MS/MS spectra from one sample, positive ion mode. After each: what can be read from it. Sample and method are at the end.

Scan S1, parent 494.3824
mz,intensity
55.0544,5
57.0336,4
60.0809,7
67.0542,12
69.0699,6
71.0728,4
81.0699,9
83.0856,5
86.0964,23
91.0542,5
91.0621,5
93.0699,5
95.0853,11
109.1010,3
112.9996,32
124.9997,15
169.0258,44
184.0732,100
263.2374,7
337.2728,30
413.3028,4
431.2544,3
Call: By mass alone: 95.0853 C7H11+, 86.0964 C5H12N+, 81.0699 C6H9+, 67.0542 C5H7+, 60.0809 C3H10N+. No formula scored well. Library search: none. Retention time: 7.1 min.

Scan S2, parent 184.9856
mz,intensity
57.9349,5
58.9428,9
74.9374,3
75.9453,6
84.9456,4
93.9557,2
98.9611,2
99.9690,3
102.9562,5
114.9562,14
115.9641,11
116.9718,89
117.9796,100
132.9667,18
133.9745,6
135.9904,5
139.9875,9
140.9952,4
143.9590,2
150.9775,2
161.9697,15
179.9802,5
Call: Likely inorganic or metal-containing ion. Retention time: 7.1 min.

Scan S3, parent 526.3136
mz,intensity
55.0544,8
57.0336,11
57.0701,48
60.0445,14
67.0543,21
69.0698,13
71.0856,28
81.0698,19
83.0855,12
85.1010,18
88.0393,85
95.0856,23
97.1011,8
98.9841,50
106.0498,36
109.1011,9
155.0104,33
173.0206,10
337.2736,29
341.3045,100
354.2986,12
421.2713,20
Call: Tentatively the lipid LPS 18:0 (C24H48NO9P, [M+H]+). Retention time: 7.1 min.

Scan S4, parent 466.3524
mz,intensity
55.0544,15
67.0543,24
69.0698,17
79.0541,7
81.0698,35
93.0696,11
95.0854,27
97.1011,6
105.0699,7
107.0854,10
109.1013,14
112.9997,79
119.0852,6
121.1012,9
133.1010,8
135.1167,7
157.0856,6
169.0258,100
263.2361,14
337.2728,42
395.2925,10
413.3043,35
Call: Fragments: 413.3043 C27H41O3+, 337.2728 C21H37O3+, 95.0854 C7H11+, 81.0698 C6H9+, 69.0698 C5H9+, 67.0543 C5H7+. Tentative composition C27H48NO5+. Retention time: 7.0 min.

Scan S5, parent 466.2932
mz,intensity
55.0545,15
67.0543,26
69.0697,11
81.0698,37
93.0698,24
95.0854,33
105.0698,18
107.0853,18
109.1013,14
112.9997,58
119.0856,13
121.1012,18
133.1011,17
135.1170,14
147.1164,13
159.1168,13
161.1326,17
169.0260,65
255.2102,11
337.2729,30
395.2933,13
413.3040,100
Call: Tentative composition C22H45NO7P+. Retention time: 7.1 min.

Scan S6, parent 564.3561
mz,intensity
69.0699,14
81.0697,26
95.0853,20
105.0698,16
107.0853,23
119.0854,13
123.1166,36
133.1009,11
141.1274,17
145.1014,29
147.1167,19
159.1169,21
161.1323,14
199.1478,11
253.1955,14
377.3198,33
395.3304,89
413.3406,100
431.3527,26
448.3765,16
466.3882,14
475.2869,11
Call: Assigned ions: 145.1014 C11H13+, 123.1166 C9H15+. Ion C28H54NO8S+, likely [M+NH4]+ of C28H50O8S; structure open. Likely class: Steroids and steroid derivatives. Retention time: 7.0 min.
Candidates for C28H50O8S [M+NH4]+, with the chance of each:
CC(CCC(C)(O)C(C)(C)OS(=O)(=O)O)C1CCC2C3C(O)CC4CC(O)CCC4(C)C3CC(O)C12C (in silico): 13%
none of these: 87%

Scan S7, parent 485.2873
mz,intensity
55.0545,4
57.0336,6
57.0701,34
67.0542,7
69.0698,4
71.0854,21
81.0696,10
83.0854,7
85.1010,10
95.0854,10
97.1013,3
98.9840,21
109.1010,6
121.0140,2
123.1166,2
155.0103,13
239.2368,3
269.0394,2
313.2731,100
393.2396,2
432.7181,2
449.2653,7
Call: Fragment formulas: 313.2731 C19H37O3+, 57.0701 C4H9+. Tentatively the lipid LPG 16:0 (C22H45O9P, [M+H]+). Retention time: 7.1 min.

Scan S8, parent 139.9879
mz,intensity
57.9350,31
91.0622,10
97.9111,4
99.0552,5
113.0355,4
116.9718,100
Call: Likely inorganic or metal-containing ion. This scan alone may not settle the call. Retention time: 7.1 min.

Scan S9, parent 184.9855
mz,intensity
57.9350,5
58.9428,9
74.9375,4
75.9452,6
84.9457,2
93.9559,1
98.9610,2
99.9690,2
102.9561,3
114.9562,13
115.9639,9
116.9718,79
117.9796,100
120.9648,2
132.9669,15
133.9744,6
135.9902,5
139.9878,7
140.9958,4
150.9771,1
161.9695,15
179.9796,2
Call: Likely inorganic or metal-containing ion. Retention time: 7.1 min.

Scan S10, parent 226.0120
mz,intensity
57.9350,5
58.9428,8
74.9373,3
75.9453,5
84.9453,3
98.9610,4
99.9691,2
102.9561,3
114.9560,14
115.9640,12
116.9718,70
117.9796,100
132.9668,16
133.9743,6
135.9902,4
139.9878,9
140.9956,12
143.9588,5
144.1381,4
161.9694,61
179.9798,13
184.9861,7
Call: Likely inorganic or metal-containing ion. Retention time: 7.1 min.

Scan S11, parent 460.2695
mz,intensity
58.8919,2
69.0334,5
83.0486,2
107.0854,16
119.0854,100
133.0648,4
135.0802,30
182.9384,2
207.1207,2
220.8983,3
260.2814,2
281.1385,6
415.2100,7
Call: Ion C26H38NO6+, likely [M+NH4]+ of C26H34O6; structure open. This scan alone may not settle the call. Retention time: 7.1 min.

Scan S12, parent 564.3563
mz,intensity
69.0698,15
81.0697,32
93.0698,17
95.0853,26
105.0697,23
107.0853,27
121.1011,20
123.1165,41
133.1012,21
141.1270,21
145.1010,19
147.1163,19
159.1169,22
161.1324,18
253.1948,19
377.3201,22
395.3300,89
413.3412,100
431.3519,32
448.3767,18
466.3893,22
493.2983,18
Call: Main product ions: 466.3893 C28H52NO4+, 123.1165 C9H15+, 107.0853 C8H11+, 105.0697 C8H9+, 95.0853 C7H11+, 81.0697 C6H9+. Composition C28H54NO8S+; not identified further. Likely class: Steroids and steroid derivatives. Retention time: 7.1 min.

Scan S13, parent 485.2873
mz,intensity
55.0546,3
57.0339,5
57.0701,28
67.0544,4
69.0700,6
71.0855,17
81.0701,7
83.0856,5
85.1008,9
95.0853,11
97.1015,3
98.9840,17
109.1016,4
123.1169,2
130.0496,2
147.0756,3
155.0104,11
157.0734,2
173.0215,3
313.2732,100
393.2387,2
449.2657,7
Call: Main product ions: 313.2732 C19H37O3+, 98.9840 H4O4P+, 71.0855 C5H11+, 57.0701 C4H9+. Tentatively the lipid LPG 16:0 (C22H45O9P, [M+H]+). Retention time: 7.0 min.

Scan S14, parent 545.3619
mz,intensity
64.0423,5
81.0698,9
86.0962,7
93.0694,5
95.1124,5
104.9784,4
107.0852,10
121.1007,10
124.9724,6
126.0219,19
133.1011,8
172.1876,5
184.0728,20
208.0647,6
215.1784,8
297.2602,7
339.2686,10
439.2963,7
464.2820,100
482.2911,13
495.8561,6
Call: Fragments: 464.2820 C26H42NO4S+, 215.1784 C16H23+, 126.0219 C2H8NO3S+, 121.1007 C9H13+, 107.0852 C8H11+, 81.0698 C6H9+. Ion C28H53N2O6S+, likely [M+NH4]+ of C28H49NO6S; structure open. Likely class: Steroids and steroid derivatives. Retention time: 7.1 min.
Candidates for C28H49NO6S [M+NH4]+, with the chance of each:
CCOC1CCC2(C)C(C1)CC(O)C1C2CCC2(C)C(C(C)CCC(=O)NCCS(=O)(=O)O)CCC12: 21%
CCOC1CC2CC(O)CCC2(C)C2CCC3(C)C(C(C)CCC(=O)NCCS(=O)(=O)O)CCC3C12: 9%
COC1CCC2(C)C(C1)CC(OC)C1C2CCC2(C)C(C(C)CCC(=O)NCCS(=O)(=O)O)CCC12: 4%
CC(CCCCC(=O)NCCS(=O)(=O)O)C1CCC2C3C(O)CC4CC(O)CCC4(C)C3CCC12C: 3%
none of these: 63%

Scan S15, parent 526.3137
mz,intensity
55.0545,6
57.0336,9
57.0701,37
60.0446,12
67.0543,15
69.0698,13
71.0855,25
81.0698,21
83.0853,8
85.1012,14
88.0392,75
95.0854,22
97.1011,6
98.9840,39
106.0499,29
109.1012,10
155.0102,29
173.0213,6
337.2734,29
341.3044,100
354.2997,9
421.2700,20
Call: Peaks explained: 341.3044 C21H41O3+, 88.0392 C3H6NO2+. Tentatively the lipid LPS 18:0 (C24H48NO9P, [M+H]+). Retention time: 7.1 min.

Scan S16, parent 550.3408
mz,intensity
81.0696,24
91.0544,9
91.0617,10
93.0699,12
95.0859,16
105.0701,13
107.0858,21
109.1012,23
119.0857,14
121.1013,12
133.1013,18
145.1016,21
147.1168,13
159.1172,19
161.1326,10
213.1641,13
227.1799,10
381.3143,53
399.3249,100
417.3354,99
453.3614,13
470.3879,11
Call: Assigned ions: 159.1172 C12H15+, 145.1016 C11H13+, 133.1013 C10H13+, 109.1012 C8H13+, 107.0858 C8H11+, 81.0696 C6H9+. Composition C27H52NO8S+; not identified further. Retention time: 7.1 min.

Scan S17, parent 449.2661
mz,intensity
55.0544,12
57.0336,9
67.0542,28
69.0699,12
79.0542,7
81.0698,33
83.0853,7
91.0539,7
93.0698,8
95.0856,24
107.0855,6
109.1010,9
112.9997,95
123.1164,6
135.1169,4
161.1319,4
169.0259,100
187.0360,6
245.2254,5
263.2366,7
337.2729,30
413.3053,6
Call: Fragment formulas: 169.0259 C4H10O5P+, 112.9997 CH6O4P+. Tentatively CCCCCC=CCC=CCCCCCCCC(=O)OCC(O)COP(=O)(O)OC or a related isomer (C22H41O7P, [M+H]+). Retention time: 7.0 min.
Candidates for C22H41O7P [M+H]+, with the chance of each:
CCCCCC=CCC=CCCCCCCCC(=O)OCC(O)COP(=O)(O)OC: 53%
CCCCCC=CCC=CCCCCCCCC(=O)OC(CO)COP(=O)(O)OC (in silico): 4%
none of these: 43%

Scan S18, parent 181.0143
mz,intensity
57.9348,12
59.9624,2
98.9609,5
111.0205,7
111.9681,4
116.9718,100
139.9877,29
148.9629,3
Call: Likely inorganic or metal-containing ion. Retention time: 7.0 min.

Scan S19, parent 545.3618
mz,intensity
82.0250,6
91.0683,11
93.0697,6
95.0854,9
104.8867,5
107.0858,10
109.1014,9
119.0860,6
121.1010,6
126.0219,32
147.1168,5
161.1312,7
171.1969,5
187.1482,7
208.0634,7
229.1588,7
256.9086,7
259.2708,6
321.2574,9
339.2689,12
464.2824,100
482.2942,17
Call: Main product ions: 482.2942 C26H44NO5S+, 464.2824 C26H42NO4S+, 321.2574 C16H37N2O2S+, 126.0219 C2H8NO3S+, 107.0858 C8H11+, 95.0854 C7H11+. Ion C28H53N2O6S+, likely [M+NH4]+ of C28H49NO6S; structure open. Likely class: Steroids and steroid derivatives. Retention time: 7.1 min.
Candidates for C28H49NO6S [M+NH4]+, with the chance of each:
CCOC1CCC2(C)C(C1)CC(O)C1C2CCC2(C)C(C(C)CCC(=O)NCCS(=O)(=O)O)CCC12: 7%
CCOC1CC2CC(O)CCC2(C)C2CCC3(C)C(C(C)CCC(=O)NCCS(=O)(=O)O)CCC3C12: 6%
CCOS(=O)(=O)CCNC(=O)CCC(C)C1CCC2C3C(O)CC4CC(O)CCC4(C)C3CCC12C: 5%
COC1CCC2(C)C(C1)CC(OC)C1C2CCC2(C)C(C(C)CCC(=O)NCCS(=O)(=O)O)CCC12: 3%
none of these: 79%

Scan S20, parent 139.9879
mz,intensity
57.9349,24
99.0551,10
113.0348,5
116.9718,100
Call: Likely inorganic or metal-containing ion. Retention time: 7.1 min.

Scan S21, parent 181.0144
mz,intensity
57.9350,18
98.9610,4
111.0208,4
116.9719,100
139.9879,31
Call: Likely inorganic or metal-containing ion. Retention time: 7.1 min.

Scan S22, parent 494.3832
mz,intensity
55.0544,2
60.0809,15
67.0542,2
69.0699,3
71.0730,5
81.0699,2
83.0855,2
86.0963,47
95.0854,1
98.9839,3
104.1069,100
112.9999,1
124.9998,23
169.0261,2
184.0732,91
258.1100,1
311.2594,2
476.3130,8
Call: By mass alone: 104.1069 C5H14NO+, 86.0963 C5H12N+, 60.0809 C3H10N+. No formula scored well. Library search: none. Retention time: 7.1 min.

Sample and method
Organism: Mus musculus
Mass spectrometer: Q Exactive
Sample: extract: 70% methanol; material: gallbladder; genotype: wild type
Dataset: BAAT knockout mouse metabolome
